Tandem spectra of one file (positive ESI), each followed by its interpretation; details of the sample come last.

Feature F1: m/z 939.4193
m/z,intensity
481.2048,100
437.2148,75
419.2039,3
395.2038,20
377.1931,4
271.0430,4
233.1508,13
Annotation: Ion formula probably C44H68NaO20+. Estimated probability 0.59. RT = 10.3 min.
Peak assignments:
- 233.1508 = C13H22NaO2+
- 377.1931 = C19H30NaO6+
- 395.2038 = C19H32NaO7+
- 437.2148 = C23H33O8+
- 481.2048 = C24H33O10+

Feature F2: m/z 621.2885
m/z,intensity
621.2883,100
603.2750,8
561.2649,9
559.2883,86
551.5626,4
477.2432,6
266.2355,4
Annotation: Likely formula C30H46O12 ([M+Na]+, ion C30H46NaO12+). RT = 10.8 min

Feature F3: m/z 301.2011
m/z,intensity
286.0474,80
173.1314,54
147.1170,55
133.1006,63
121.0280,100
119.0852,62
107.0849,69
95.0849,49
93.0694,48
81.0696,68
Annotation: Ion formula probably C16H29O5+. Estimated probability 0.73. RT = 10.3 min.
Peak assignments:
- 81.0696 = C6H9+
- 93.0694 = C7H9+
- 95.0849 = C7H11+
- 107.0849 = C8H11+
- 119.0852 = C9H11+
- 121.0280 = C7H5O2+
- 133.1006 = C10H13+
- 147.1170 = C11H15+
- 173.1314 = C13H17+

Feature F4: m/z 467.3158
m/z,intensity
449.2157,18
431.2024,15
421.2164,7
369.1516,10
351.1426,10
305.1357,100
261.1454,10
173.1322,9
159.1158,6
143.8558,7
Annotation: Fragments with one fitting formula: 173.1322 C13H17+. RT = 10.6 min

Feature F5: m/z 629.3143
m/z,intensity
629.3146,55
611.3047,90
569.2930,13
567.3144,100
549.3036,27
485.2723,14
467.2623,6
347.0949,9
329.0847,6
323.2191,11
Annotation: Likely formula C29H50O13 ([M+Na]+, ion C29H50NaO13+). RT = 10.4 min

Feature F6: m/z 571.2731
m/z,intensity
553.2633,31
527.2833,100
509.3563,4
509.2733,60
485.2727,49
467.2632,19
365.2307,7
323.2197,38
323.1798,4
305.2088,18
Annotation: Ion formula probably C26H44NaO12+. RT = 10.4 min

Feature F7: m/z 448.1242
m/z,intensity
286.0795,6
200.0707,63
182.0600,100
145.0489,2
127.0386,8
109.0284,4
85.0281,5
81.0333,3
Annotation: Fragments with one fitting formula: 127.0386 C6H7O3+, 85.0281 C4H5O2+. RT = 10.5 min

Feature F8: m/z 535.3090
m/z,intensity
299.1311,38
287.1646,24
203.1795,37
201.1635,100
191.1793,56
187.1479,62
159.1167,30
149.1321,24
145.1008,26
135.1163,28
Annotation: Fragments with one fitting formula: 159.1167 C12H15+, 149.1321 C11H17+, 145.1008 C11H13+, 135.1163 C10H15+. RT = 10.7 min

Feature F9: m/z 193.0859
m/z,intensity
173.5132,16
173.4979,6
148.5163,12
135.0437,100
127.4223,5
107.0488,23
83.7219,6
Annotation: Ion formula C11H13O3+; adduct and structure open. Estimated probability 1.00. RT = 10.8 min.
Peak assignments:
- 107.0488 = C7H7O+ (loss of C4H6O2)
- 135.0437 = C8H7O2+ (loss of C3H6O)
Structure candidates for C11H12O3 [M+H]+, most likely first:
- Piperonyl acetone, CC(=O)CCc1ccc2c(c1)OCO2 (8%)
- 2,2-dimethyl-4H-1,3-benzodioxine-6-carbaldehyde, CC1(C)OCc2cc(C=O)ccc2O1 (4%)
- something else (88%)

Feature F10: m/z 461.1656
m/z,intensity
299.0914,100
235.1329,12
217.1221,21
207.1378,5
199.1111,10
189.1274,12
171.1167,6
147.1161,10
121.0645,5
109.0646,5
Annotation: Ion formula probably C20H29O12+. Another ion of the same compound would help confirm this. Estimated probability 0.72. RT = 10.6 min.
Peak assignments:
- 109.0646 = C7H9O+
- 121.0645 = C8H9O+
- 147.1161 = C11H15+
- 171.1167 = C13H15+
- 189.1274 = C13H17O+
- 199.1111 = C14H15O+
- 207.1378 = C13H19O2+
- 217.1221 = C14H17O2+
- 235.1329 = C14H19O3+
- 299.0914 = C17H15O5+

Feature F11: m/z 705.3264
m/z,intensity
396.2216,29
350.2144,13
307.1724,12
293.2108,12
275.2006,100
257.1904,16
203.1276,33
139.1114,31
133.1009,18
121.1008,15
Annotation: Fragments with one fitting formula: 139.1114 C9H15O+, 133.1009 C10H13+, 121.1008 C9H13+. RT = 10.7 min

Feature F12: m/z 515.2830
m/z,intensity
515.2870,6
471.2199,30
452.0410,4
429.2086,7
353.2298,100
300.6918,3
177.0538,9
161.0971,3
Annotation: Likely formula C24H44O10 ([M+Na]+, ion C24H44NaO10+). Estimated probability 0.82. RT = 10.6 min.
Peak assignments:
- 177.0538 = C10H9O3+
- 353.2298 = C18H34NaO5+
- 429.2086 = C19H34NaO9+ (loss of C5H10O)
- 471.2199 = C21H36NaO10+ (loss of C3H8)
- 515.2870 = C24H44NaO10+ precursor

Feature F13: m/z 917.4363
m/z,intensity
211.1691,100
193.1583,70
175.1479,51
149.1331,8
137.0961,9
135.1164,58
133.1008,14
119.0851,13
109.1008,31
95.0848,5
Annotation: Fragments with one fitting formula: 137.0961 C9H13O+, 135.1164 C10H15+, 133.1008 C10H13+, 119.0851 C9H11+, 109.1008 C8H13+, 95.0848 C7H11+. RT = 10.3 min

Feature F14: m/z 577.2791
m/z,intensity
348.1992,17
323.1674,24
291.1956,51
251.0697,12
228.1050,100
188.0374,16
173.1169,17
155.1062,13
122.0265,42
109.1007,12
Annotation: Fragments with one fitting formula: 173.1169 C9H17O3+, 155.1062 C9H15O2+, 109.1007 C8H13+. RT = 10.7 min

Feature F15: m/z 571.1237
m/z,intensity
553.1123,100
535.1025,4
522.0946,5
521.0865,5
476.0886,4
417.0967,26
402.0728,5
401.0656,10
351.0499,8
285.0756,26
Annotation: Likely formula C31H22O11 ([M+H]+, ion C31H23O11+). Estimated probability 0.87. RT = 10.8 min.
Peak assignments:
- 285.0756 = C16H13O5+
- 351.0499 = C19H11O7+
- 401.0656 = C23H13O7+
- 417.0967 = C24H17O7+
- 521.0865 = C30H17O9+ (loss of CH6O2)
- 553.1123 = C31H21O10+ (loss of H2O)

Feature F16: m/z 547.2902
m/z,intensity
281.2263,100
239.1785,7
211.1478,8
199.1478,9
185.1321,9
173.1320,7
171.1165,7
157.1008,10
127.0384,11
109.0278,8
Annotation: Ion formula probably C30H43O9+. Estimated probability 0.78. RT = 10.6 min.
Peak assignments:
- 109.0278 = C6H5O2+
- 127.0384 = C6H7O3+
- 157.1008 = C12H13+
- 171.1165 = C13H15+
- 173.1320 = C13H17+
- 185.1321 = C14H17+
- 199.1478 = C15H19+
- 211.1478 = C16H19+
- 239.1785 = C18H23+
- 281.2263 = C21H29+

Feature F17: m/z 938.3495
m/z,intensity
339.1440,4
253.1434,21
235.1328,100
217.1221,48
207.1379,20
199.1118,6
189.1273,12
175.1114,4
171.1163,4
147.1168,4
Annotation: Ion formula probably C40H60NO24+. Another ion of the same compound would help confirm this. Estimated probability 0.69. RT = 10.5 min.
Peak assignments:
- 147.1168 = C11H15+
- 189.1273 = C13H17O+
- 199.1118 = C14H15O+
- 207.1379 = C13H19O2+
- 217.1221 = C14H17O2+
- 235.1328 = C14H19O3+
- 253.1434 = C14H21O4+

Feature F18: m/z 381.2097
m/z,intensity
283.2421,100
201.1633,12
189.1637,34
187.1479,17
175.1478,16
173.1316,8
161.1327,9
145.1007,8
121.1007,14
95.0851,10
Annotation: Ion formula probably C21H33O4S+. Likely class: Steroids and steroid derivatives. Estimated probability 0.74. RT = 10.4 min.
Peak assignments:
- 95.0851 = C7H11+
- 121.1007 = C9H13+
- 145.1007 = C11H13+
- 161.1327 = C12H17+
- 173.1316 = C13H17+
- 175.1478 = C13H19+
- 187.1479 = C14H19+
- 189.1637 = C14H21+
- 201.1633 = C15H21+
- 283.2421 = C21H31+ (loss of H2O4S)

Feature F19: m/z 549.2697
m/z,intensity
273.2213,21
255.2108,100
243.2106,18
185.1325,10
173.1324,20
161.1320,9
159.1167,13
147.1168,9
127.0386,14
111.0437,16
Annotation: Ion formula probably C29H41O10+. Estimated probability 0.80. RT = 10.8 min.
Peak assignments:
- 111.0437 = C6H7O2+
- 127.0386 = C6H7O3+
- 147.1168 = C11H15+
- 159.1167 = C12H15+
- 161.1320 = C12H17+
- 173.1324 = C13H17+
- 185.1325 = C14H17+
- 243.2106 = C18H27+
- 255.2108 = C19H27+
- 273.2213 = C19H29O+

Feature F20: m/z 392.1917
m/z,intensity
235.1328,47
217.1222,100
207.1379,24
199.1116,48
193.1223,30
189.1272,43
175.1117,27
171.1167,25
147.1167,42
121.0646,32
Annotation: [M+NH4]+ of C17H26O9; probably CC(CC=CCC(C)C(CC(=O)O)OC(=O)CC(=O)O)C(O)CC(=O)O or a near isomer. Estimated probability 0.73. RT = 10.3 min.
Peak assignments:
- 121.0646 = C8H9O+
- 147.1167 = C11H15+
- 171.1167 = C13H15+
- 175.1117 = C12H15O+
- 189.1272 = C13H17O+
- 193.1223 = C12H17O2+
- 199.1116 = C14H15O+
- 207.1379 = C13H19O2+
- 217.1222 = C14H17O2+
- 235.1328 = C14H19O3+
Structure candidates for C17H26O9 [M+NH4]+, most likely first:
- CC(CC=CCC(C)C(CC(=O)O)OC(=O)CC(=O)O)C(O)CC(=O)O (73%)
- something else (27%)

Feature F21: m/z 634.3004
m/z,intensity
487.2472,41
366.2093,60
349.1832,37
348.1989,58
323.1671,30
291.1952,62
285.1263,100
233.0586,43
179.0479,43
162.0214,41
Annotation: Ion formula probably C28H48N3O11S+. Estimated probability 0.73. RT = 10.7 min.
Peak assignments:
- 162.0214 = C5H8NO3S+
- 291.1952 = C18H27O3+
- 323.1671 = C18H27O3S+
- 348.1989 = C20H30NO2S+
- 366.2093 = C20H32NO3S+
- 487.2472 = C23H39N2O7S+

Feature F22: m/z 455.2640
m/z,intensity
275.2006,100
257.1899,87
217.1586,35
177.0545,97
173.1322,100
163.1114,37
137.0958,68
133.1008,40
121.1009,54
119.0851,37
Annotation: Ion formula probably C24H39O8+. Estimated probability 0.78. RT = 10.4 min.
Peak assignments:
- 119.0851 = C9H11+
- 121.1009 = C9H13+
- 133.1008 = C10H13+
- 137.0958 = C9H13O+
- 163.1114 = C11H15O+
- 173.1322 = C13H17+
- 177.0545 = C10H9O3+
- 217.1586 = C15H21O+
- 257.1899 = C18H25O+
- 275.2006 = C18H27O2+

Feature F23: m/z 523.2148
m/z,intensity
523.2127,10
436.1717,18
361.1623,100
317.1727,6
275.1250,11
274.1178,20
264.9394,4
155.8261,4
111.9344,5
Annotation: Ion formula probably C24H36NaO11+. RT = 10.4 min

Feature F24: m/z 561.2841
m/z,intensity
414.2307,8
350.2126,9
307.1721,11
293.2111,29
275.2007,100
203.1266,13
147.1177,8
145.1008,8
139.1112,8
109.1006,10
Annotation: Fragments with one fitting formula: 145.1008 C11H13+, 139.1112 C9H15O+, 109.1006 C8H13+. RT = 10.3 min

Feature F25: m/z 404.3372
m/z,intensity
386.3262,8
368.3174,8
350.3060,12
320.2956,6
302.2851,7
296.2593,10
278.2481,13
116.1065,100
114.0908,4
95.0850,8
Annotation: Likely formula C22H45NO5 ([M+H]+, ion C22H46NO5+). Estimated probability 0.80. RT = 10.5 min.
Peak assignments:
- 95.0850 = C7H11+
- 114.0908 = C6H12NO+
- 116.1065 = C6H14NO+
- 386.3262 = C22H44NO4+ (loss of H2O)

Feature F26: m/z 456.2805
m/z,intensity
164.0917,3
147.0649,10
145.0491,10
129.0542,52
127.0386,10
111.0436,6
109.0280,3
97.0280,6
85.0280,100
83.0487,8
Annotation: [M+NH4]+ of C20H38O10; a weak lead is CCCCCCCCOC1OC(COC2OC(C)C(O)C(O)C2O)C(O)C(O)C1O or something close to it. Estimated probability 0.51. RT = 10.3 min.
Peak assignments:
- 83.0487 = C5H7O+
- 85.0280 = C4H5O2+
- 97.0280 = C5H5O2+
- 111.0436 = C6H7O2+
- 127.0386 = C6H7O3+
- 129.0542 = C6H9O3+
- 145.0491 = C6H9O4+
- 147.0649 = C6H11O4+
Structure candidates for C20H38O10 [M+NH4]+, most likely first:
- CCCCCCCCOC1OC(COC2OC(C)C(O)C(O)C2O)C(O)C(O)C1O (17%)
- CCCCCCCCOC1OC(CO)C(O)C(O)C1OC1OC(C)C(O)C(O)C1O (5%)
- CCCCCCCCOC1OC(CO)C(OC2OC(C)C(O)C(O)C2O)C(O)C1O (5%)
- CCCCCCCCOC1OC(CO)C(O)C(OC2OC(C)C(O)C(O)C2O)C1O (4%)
- something else (69%)

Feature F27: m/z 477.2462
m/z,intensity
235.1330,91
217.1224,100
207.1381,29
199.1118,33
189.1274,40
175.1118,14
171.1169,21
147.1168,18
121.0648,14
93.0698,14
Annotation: Ion formula probably C24H38NaO8+. Another ion of the same compound would help confirm this. Estimated probability 0.75. RT = 10.5 min.
Peak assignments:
- 93.0698 = C7H9+
- 121.0648 = C8H9O+
- 147.1168 = C11H15+
- 171.1169 = C13H15+
- 175.1118 = C12H15O+
- 189.1274 = C13H17O+
- 199.1118 = C14H15O+
- 207.1381 = C13H19O2+
- 217.1224 = C14H17O2+
- 235.1330 = C14H19O3+

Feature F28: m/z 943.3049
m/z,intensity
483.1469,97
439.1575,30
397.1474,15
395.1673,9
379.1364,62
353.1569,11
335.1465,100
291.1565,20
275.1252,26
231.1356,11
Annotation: Ion formula probably C40H56NaO24+. Estimated probability 0.70. RT = 10.5 min.
Peak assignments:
- 231.1356 = C13H20NaO2+
- 275.1252 = C14H20NaO4+
- 291.1565 = C15H24NaO4+
- 335.1465 = C16H24NaO6+
- 353.1569 = C16H26NaO7+
- 379.1364 = C17H24NaO8+
- 395.1673 = C18H28NaO8+
- 397.1474 = C19H25O9+

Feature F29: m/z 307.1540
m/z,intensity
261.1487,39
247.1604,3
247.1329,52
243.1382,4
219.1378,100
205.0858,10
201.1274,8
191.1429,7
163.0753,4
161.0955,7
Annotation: Likely formula C17H22O5 ([M+H]+, ion C17H23O5+). Estimated probability 0.85. RT = 10.7 min.
Peak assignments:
- 161.0955 = C11H13O+
- 191.1429 = C13H19O+
- 201.1274 = C14H17O+
- 205.0858 = C12H13O3+
- 219.1378 = C14H19O2+ (loss of C3H4O3)
- 243.1382 = C16H19O2+ (loss of CH2O2 + H2O)
- 247.1329 = C15H19O3+ (loss of C2H4O2)
- 261.1487 = C16H21O3+ (loss of CH2O2)

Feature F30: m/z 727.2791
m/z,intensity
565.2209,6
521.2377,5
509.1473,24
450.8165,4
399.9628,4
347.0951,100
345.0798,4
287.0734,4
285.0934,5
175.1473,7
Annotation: Ion formula probably C32H48NaO17+. RT = 10.8 min

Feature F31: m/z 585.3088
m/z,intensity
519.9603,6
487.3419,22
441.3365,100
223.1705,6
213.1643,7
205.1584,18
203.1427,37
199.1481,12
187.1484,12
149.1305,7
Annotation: Likely formula C30H48O9S ([M+H]+, ion C30H49O9S+). RT = 10.8 min

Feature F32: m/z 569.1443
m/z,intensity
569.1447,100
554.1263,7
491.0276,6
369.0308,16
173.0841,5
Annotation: Ion formula probably C32H25O10+. This scan alone may not settle the call. RT = 10.6 min

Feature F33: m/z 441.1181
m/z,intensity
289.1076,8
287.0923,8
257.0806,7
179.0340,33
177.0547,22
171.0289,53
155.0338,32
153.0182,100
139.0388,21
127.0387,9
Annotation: Likely formula C23H20O9 ([M+H]+, ion C23H21O9+). Estimated probability 0.87. RT = 10.5 min.
Peak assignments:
- 127.0387 = C6H7O3+
- 139.0388 = C7H7O3+
- 153.0182 = C7H5O4+
- 155.0338 = C7H7O4+
- 171.0289 = C7H7O5+
- 177.0547 = C10H9O3+
- 179.0340 = C9H7O4+
- 257.0806 = C15H13O4+

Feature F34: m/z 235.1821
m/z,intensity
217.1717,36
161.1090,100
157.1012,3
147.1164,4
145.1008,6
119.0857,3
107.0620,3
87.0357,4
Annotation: Ion formula probably C12H28O2P+. Estimated probability 0.60. RT = 10.8 min

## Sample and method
Organism or sample type: Sorghum bicolor
Instrument: Orbitrap Fusion
Preparation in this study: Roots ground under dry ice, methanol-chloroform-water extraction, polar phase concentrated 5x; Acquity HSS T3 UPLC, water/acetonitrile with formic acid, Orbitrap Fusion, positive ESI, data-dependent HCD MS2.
Strain: accession PI29
Material: root
Method: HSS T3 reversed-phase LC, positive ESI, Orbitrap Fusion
Title: Sorghum Root Metabolomics
Tags: Sorghum, root, plant
MassIVE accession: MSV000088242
